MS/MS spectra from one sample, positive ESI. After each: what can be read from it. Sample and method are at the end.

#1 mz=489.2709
data = [(70.0659, 26, "C4H8N+"), (86.0970, 9, "C5H12N+"), (98.0601, 6, "C5H8NO+"), (116.0700, 28, "C5H10NO2+"), (117.0740, 3), (119.0497, 3), (126.0547, 7, "C6H8NO2+"), (136.0752, 69, "C8H10NO+"), (137.0789, 7), (155.0804, 2), (155.1531, 4), (183.1489, 59, "C10H19N2O+"), (184.1506, 7), (211.1429, 66, "C11H19N2O2+"), (212.1470, 8), (217.1325, 7, "C13H17N2O+"), (226.1179, 3), (233.1277, 100, "C13H17N2O2+"), (234.1315, 18), (261.1221, 49, "C14H17N2O3+"), (262.1261, 7), (279.1332, 36, "C14H19N2O4+"), (280.1378, 6), (346.2101, 2), (374.2077, 15, "C20H28N3O4+"), (375.2083, 3), (376.1854, 18, "C19H26N3O5+"), (377.1898, 3), (489.2702, 10, "precursor")]
Tentatively CC(C)CC(N)C(=O)N1CCCC1C(=O)NC(Cc1ccc(O)cc1)C(=O)N1CCCC1C(=O)O or a related isomer (C25H36N4O6, [M+H]+). Class: Polypeptides. Confidence 0.53. RT 187 s.
Chance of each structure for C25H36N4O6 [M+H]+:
CC(C)CC(N)C(=O)N1CCCC1C(=O)NC(Cc1ccc(O)cc1)C(=O)N1CCCC1C(=O)O 0.34
CCC(C)C(N)C(=O)N1CCCC1C(=O)NC(Cc1ccc(O)cc1)C(=O)N1CCCC1C(=O)O (in silico) 0.06
none of these 0.60

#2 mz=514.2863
data = [(70.0651, 15, "C4H8N+"), (72.0807, 9, "C4H10N+"), (115.0848, 5), (116.0699, 9, "C5H10NO2+"), (117.0736, 3), (120.0805, 4), (127.0864, 4), (155.0818, 10, "C7H11N2O2+"), (159.0769, 15, "C6H11N2O3+"), (169.1329, 50, "C9H17N2O+"), (170.1355, 29), (171.1459, 10), (172.1521, 5), (183.1459, 5), (187.0706, 15, "C7H11N2O4+"), (188.0745, 3), (197.1272, 73, "C10H17N2O2+"), (198.1312, 34), (199.1362, 5), (213.1222, 17, "C10H17N2O3+"), (216.1441, 4, "C8H18N5O2+"), (217.1319, 18, "C13H17N2O+"), (218.1365, 4), (229.1540, 100, "C11H21N2O3+"), (230.1562, 13), (241.1146, 3), (245.1257, 8), (256.1287, 7, "C11H18N3O4+"), (284.1194, 4), (286.1373, 4, "C12H20N3O5+"), (296.1973, 30, "C15H26N3O3+"), (297.2002, 30, "C12H29N2O6+"), (298.2025, 6), (375.2016, 7, "C18H31O8+"), (396.2651, 4), (512.2530, 4)]
C23H40N5O8+; most likely C23H39N5O8 as [M+H]+. No structure assigned. A better scan would help confirm this. Confidence 0.90. RT 188 s.

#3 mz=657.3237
data = [(70.0654, 4, "C4H8N+"), (86.0970, 2, "C5H12N+"), (183.1503, 2), (199.1071, 2, "C9H15N2O3+"), (211.1435, 3), (212.1036, 5), (213.1200, 4), (217.1164, 4), (229.1537, 3, "C11H21N2O3+"), (244.1276, 3), (245.1152, 9), (295.1160, 2), (314.1690, 4), (316.1861, 6), (427.2546, 3), (489.2323, 2), (556.2751, 20), (557.2776, 6), (595.3195, 10, "C29H44N6NaO6+ (CH2O3 lost)"), (596.3215, 6), (613.3076, 3, "C29H44N5NaO8+•"), (629.2576, 3), (630.2669, 3), (639.3015, 3), (657.3229, 100, "precursor")]
C30H46N6NaO9+; most likely C30H46N6O9 as [M+Na]+. No structure assigned. Another ion of the same compound would help confirm this. Confidence 0.81. RT 191 s.

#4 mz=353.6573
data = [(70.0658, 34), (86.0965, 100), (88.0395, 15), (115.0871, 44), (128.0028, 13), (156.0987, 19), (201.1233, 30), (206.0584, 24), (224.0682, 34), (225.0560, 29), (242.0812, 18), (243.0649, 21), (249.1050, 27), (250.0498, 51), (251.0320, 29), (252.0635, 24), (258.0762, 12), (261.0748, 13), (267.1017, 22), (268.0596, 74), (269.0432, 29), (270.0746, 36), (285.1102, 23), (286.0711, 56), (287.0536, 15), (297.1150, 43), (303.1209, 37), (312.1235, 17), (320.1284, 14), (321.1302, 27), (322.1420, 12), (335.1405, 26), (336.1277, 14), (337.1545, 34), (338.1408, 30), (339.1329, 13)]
Small ions: 115.0871 C5H11N2O+, 88.0395 C3H6NO2+, 86.0965 C5H12N+, 70.0658 C4H8N+. Often a marker: 86.0965 (leucine or isoleucine immonium), 70.0658 (proline immonium); isomers are possible. Formula: undetermined. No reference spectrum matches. RT 199 s.

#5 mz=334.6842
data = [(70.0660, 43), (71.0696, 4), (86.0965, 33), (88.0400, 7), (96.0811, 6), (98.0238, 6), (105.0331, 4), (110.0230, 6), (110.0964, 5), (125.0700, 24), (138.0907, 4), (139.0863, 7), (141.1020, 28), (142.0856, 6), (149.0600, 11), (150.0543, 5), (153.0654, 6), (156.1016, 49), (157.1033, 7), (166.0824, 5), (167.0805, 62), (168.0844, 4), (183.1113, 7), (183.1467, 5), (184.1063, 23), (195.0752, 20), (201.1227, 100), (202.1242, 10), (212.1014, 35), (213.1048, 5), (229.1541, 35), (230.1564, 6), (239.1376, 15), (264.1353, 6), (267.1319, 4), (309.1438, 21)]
Small ions: 110.0230 C5H4NO2+, 98.0238 C4H4NO2+, 96.0811 C6H10N+, 88.0400 C3H6NO2+, 86.0965 C5H12N+, 70.0660 C4H8N+. Often a marker: 86.0965 (leucine or isoleucine immonium), 70.0660 (proline immonium); isomers are possible. Formula: undetermined. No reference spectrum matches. RT 200 s.

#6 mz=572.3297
data = [(70.0664, 15), (110.0710, 38, "C5H8N3+"), (167.0821, 6, "C8H11N2O2+"), (169.1311, 6), (183.1487, 100, "C10H19N2O+"), (184.1517, 17), (205.1178, 12, "C8H17N2O4+"), (207.0894, 12, "C11H13NO3+•"), (211.1433, 56, "C11H19N2O2+"), (212.1466, 8), (229.1518, 13), (230.1140, 6), (230.1576, 8), (252.1072, 19), (280.1042, 6, "C11H14N5O4+"), (282.1808, 19, "C14H24N3O3+"), (283.1831, 8), (308.1852, 16), (308.6829, 8), (326.2048, 9), (327.2130, 11, "C13H31N2O7+"), (328.2176, 11, "C11H30N5O6+"), (351.2116, 8, "C15H31N2O7+"), (365.2074, 49), (365.7012, 22), (379.1720, 10), (379.2321, 6), (395.1940, 6), (403.2134, 7, "C23H31O6+"), (405.2241, 11), (413.7333, 14), (448.2306, 15), (449.2323, 6), (456.2730, 6), (478.3038, 10, "C24H40N5O5+ (C2H6O4 lost)"), (519.2690, 19)]
Best ion formula, uncertain: C26H46N5O9+. Another ion of the same compound would help confirm this. Confidence 0.68. RT 204 s.

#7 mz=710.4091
data = [(72.0817, 13, "C4H10N+"), (86.0971, 13, "C5H12N+"), (155.0802, 22, "C7H11N2O2+"), (169.1331, 13, "C9H17N2O+"), (181.0934, 8, "C4H13N4O4+"), (197.1277, 13, "C10H17N2O2+"), (199.1097, 7), (209.0897, 24), (213.1597, 10, "C11H21N2O2+"), (215.1387, 100, "C10H19N2O3+"), (216.1388, 7, "C14H18NO+"), (227.1016, 12), (272.1610, 52), (273.1626, 7), (280.1643, 37, "C14H22N3O3+"), (281.1696, 9), (300.1560, 6), (308.1600, 27), (310.2109, 8, "C16H28N3O3+"), (326.1706, 34), (327.1717, 9), (383.1920, 9), (385.2448, 19), (393.2484, 32), (394.2555, 7), (411.2568, 10), (421.2454, 22, "C21H33N4O5+"), (422.2467, 8), (439.2547, 23), (440.2595, 7), (478.2640, 26), (496.2787, 30, "C23H38N5O7+"), (497.2799, 11), (581.3561, 7), (692.3961, 8, "C33H54N7O9+ (H2O lost)"), (710.4056, 76, "precursor")]
Tentatively CC(C)CC(NC(=O)C(NC(=O)C1CCCN1C(=O)C(N)CCC(=O)O)C(C)C)C(=O)NCC(=O)N1CCCC1C(=O)NC(C(=O)O)C(C)C or a related isomer (C33H55N7O10, [M+H]+). Class: Polypeptides. Confidence 0.66. RT 204 s.
Chance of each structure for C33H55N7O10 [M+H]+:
CC(C)CC(NC(=O)C(NC(=O)C1CCCN1C(=O)C(N)CCC(=O)O)C(C)C)C(=O)NCC(=O)N1CCCC1C(=O)NC(C(=O)O)C(C)C 0.66
none of these 0.34

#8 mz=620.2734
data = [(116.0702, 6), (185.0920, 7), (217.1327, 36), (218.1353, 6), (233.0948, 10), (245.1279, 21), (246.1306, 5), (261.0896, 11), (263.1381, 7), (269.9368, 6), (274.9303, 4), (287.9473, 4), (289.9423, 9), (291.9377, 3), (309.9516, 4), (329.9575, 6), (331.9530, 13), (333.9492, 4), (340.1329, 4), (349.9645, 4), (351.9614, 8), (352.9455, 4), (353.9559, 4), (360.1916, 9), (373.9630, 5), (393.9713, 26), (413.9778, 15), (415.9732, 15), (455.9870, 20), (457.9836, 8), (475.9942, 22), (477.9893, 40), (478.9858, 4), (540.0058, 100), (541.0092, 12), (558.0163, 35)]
C29H42N5O8S+; most likely C29H41N5O8S as [M+H]+. No structure assigned. Much of the strong signal is not assigned to this ion. RT 213 s.

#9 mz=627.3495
data = [(70.0658, 12, "C4H8N+"), (116.0689, 5), (120.0805, 8, "C8H10N+"), (127.0865, 12, "C6H11N2O+"), (155.0803, 42, "C7H11N2O2+"), (183.1481, 17, "C10H19N2O+"), (211.1432, 7, "C11H19N2O2+"), (217.1326, 26, "C13H17N2O+"), (218.1357, 5), (229.1540, 80, "C11H21N2O3+"), (230.1564, 12), (240.1719, 7), (245.1276, 22, "C14H17N2O2+"), (252.1343, 12, "C12H18N3O3+"), (268.1646, 11, "C13H22N3O3+"), (269.1644, 5, "C17H21N2O+"), (270.1421, 5), (286.1753, 37, "C13H24N3O4+"), (287.1802, 6), (302.1514, 4), (326.2089, 6), (337.2235, 24), (338.2272, 5), (365.2171, 14, "C18H29N4O4+"), (366.2196, 4), (383.2282, 100, "C18H31N4O5+"), (384.2294, 19), (399.2019, 9, "C21H27N4O4+"), (484.2939, 19), (485.2922, 7), (512.2852, 16, "C27H38N5O5+"), (513.2905, 6), (530.3015, 9), (624.0317, 35), (625.0328, 5), (627.3489, 35, "precursor")]
Tentatively Isoleucine, L-prolyl-phenylalanyl-prolylglycyl-prolyl-, CCC(C)C(NC(=O)C1CCCN1C(=O)CNC(=O)C1CCCN1C(=O)C(Cc1ccccc1)NC(=O)C1CCCN1)C(=O)O or a related isomer (C32H46N6O7, [M+H]+). Confidence 0.69. RT 215 s.
Chance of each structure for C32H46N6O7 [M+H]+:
Isoleucine, L-prolyl-phenylalanyl-prolylglycyl-prolyl-, CCC(C)C(NC(=O)C1CCCN1C(=O)CNC(=O)C1CCCN1C(=O)C(Cc1ccccc1)NC(=O)C1CCCN1)C(=O)O 0.69
CC(C)CC(NC(=O)C1CCCN1C(=O)CNC(=O)C1CCCN1C(=O)C(Cc1ccccc1)NC(=O)C1CCCN1)C(=O)O (in silico) 0.03
none of these 0.28

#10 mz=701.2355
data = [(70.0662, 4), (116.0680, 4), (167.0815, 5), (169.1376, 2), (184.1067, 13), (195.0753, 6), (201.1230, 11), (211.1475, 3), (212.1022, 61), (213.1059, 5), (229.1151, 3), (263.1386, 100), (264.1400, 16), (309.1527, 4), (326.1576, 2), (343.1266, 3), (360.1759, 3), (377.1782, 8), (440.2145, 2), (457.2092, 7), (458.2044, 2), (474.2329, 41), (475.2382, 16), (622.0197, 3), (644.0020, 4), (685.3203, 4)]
Ranked ion formulas (unconfirmed): C41H32F3N4O4+, score 0.41; C44H31F2N4O3+, score 0.38. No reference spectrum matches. RT 217 s.

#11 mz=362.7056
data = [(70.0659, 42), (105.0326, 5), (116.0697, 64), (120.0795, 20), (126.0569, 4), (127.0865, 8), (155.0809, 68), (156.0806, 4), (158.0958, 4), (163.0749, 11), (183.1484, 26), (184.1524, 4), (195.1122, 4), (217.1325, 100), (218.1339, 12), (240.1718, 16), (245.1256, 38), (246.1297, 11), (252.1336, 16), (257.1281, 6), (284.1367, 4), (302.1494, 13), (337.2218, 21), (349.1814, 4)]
Small ions: 116.0697 C5H10NO2+, 70.0659 C4H8N+. Often a marker: 70.0659 (proline immonium); isomers are possible. Formula: undetermined. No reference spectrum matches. RT 220 s.

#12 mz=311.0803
data = [(92.0494, 16, "C6H6N+ from *c1ccc(N)cc1"), (108.0440, 43, "C6H6NO+"), (127.0499, 4, "C5H7N2O2+"), (141.0526, 5), (154.0606, 11, "C6H8N3O2+ from *Nc1cc(OC)nc(OC)n1"), (155.0679, 7), (156.0107, 34, "C6H6NO2S+ from *S(=O)(=O)c1ccc(N)cc1"), (156.0762, 100, "C6H10N3O2+ from *Nc1cc(OC)nc(OC)n1"), (157.0789, 6), (173.0579, 9), (218.0221, 8, "C6H8N3O4S+ from *S(=O)(=O)Nc1cc(OC)nc(OC)n1"), (230.0791, 4), (245.1025, 11, "C12H13N4O2+ (H2O2S lost)"), (311.0803, 14, "precursor")]
[M+H]+ of C12H14N4O4S, probably Sulfadimethoxine, COc1cc(NS(=O)(=O)c2ccc(N)cc2)nc(OC)n1. Class: Benzene and substituted derivatives. Confidence 0.79. RT 233 s.
Chance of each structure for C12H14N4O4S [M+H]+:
Sulfadimethoxine, COc1cc(NS(=O)(=O)c2ccc(N)cc2)nc(OC)n1 0.79
sulphamoprine, COc1cc(OC)nc(NS(=O)(=O)c2ccc(N)cc2)n1 0.09
Sulfadoxine, COc1ncnc(NS(=O)(=O)c2ccc(N)cc2)c1OC 0.05
none of these 0.07

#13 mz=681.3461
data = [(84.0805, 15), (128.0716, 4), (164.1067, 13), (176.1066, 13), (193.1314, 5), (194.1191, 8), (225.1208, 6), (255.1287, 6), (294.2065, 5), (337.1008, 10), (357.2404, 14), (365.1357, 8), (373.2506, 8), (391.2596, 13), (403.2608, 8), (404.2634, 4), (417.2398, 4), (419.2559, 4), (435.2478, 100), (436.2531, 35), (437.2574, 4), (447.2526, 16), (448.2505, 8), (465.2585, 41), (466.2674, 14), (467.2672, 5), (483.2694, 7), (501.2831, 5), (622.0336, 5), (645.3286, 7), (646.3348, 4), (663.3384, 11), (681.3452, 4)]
Neutral losses: H2O to 663.3384, C12H20O10 to 357.2404. Small ions: 84.0805 C5H10N+. Often a marker: 84.0805 (lysine or pipecolate immonium); isomers are possible. Formula: undetermined. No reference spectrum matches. RT 240 s.

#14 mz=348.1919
data = [(81.0695, 4), (110.0711, 20, "C5H8N3+"), (121.1014, 3), (123.0802, 4, "C8H11O+"), (136.0507, 11, "C6H6N3O+"), (147.0834, 3), (149.0149, 3), (173.0577, 4), (190.0596, 3), (191.0665, 3), (217.0381, 3), (256.1748, 5), (284.1725, 5), (302.1864, 100, "C17H24N3O2+ (CH2O2 lost)"), (303.1904, 17), (348.1910, 16, "precursor")]
Best ion formula, uncertain: C18H26N3O4+. Confidence 0.72. RT 255 s.

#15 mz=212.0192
data = [(92.0494, 3), (109.0104, 4, "C6H5S+"), (124.0212, 7, "C6H6NS+ (C3H4OS lost)"), (135.0132, 15, "C7H5NS+•"), (136.0209, 12, "C7H6NS+ (C2H4OS lost)"), (165.9773, 22, "C7H4NS2+ (C2H6O lost)"), (167.9930, 100, "C7H6NS2+ (C2H4O lost)"), (168.9954, 5), (169.9888, 7), (194.0086, 16, "C9H8NS2+ (H2O lost)"), (212.0188, 3, "precursor")]
Tentatively 2-(1,3-benzothiazol-2-ylsulfanyl)ethanol, OCCSc1nc2ccccc2s1 or a related isomer (C9H9NOS2, [M+H]+). Class: Benzothiazoles. Confidence 0.52. RT 259 s.
Chance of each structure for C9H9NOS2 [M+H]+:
2-(1,3-benzothiazol-2-ylsulfanyl)ethanol, OCCSc1nc2ccccc2s1 0.42
1-(1,3-benzothiazol-2-ylsulfanyl)ethanol, CC(O)Sc1nc2ccccc2s1 0.03
2-(2,1-benzothiazol-3-ylsulfanyl)ethanol, OCCSc1snc2ccccc12 0.03
none of these 0.52

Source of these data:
Species: Homo sapiens
MS platform: maXis
Study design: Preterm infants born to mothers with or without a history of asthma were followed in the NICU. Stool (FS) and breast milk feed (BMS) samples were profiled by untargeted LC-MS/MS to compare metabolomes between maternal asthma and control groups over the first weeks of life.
Material: milk feed
Method: C18 RP-UHPLC, positive mode, Bruker maXis
Clinical group: preterm infant
Data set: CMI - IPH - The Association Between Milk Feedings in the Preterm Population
